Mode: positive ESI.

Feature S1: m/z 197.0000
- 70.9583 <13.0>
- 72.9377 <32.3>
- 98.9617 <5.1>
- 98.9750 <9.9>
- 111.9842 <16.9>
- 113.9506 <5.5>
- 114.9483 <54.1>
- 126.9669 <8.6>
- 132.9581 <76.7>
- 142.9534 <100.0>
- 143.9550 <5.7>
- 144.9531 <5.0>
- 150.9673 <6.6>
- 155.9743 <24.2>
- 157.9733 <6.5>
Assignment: Likely inorganic or metal-containing ion. Eluted at 827 s.

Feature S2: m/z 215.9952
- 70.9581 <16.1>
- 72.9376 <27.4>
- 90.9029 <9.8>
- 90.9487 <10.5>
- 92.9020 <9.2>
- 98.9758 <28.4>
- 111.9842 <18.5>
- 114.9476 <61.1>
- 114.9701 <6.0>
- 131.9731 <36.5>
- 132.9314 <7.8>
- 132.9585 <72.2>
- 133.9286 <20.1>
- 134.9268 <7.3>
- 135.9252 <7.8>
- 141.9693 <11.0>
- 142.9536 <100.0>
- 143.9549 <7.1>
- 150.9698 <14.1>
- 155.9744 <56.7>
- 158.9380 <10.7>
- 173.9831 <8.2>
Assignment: Likely inorganic or metal-containing ion. Eluted at 830 s.

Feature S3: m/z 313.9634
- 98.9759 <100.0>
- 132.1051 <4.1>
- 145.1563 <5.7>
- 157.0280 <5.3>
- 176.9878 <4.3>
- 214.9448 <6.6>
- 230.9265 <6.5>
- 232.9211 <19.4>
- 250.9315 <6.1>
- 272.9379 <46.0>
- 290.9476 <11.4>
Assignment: Likely inorganic or metal-containing ion. Eluted at 831 s.

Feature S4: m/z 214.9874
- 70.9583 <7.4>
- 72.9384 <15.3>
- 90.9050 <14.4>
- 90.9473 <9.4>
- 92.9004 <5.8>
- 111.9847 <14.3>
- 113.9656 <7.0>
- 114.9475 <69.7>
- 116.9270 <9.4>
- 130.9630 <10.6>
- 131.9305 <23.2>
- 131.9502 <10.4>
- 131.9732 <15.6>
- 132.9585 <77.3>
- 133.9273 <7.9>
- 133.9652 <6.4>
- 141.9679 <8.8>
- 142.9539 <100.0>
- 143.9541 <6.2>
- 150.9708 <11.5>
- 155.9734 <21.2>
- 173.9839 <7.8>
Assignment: Likely inorganic or metal-containing ion. Eluted at 840 s.

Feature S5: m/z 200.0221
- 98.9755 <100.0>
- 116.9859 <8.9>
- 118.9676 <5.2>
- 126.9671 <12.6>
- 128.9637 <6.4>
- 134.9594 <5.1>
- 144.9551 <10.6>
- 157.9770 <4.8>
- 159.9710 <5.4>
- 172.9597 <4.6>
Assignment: Likely inorganic or metal-containing ion. Eluted at 851 s.

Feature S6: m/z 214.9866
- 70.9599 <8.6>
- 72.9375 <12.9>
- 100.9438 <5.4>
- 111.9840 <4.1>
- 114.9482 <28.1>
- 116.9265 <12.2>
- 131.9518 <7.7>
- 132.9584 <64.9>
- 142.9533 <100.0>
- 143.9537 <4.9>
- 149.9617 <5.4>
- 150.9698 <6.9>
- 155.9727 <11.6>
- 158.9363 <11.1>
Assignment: Likely inorganic or metal-containing ion. Eluted at 919 s.

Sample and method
Organism: Pseudomonas aeruginosa
Acquired on: impact
Setting: static 24-well plate, 37 C
Time: 72 h
Medium: LB
Strain: PAO1
Dataset: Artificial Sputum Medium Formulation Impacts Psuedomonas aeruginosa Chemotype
Keywords: artificial sputum medium, ASM, Biofilm
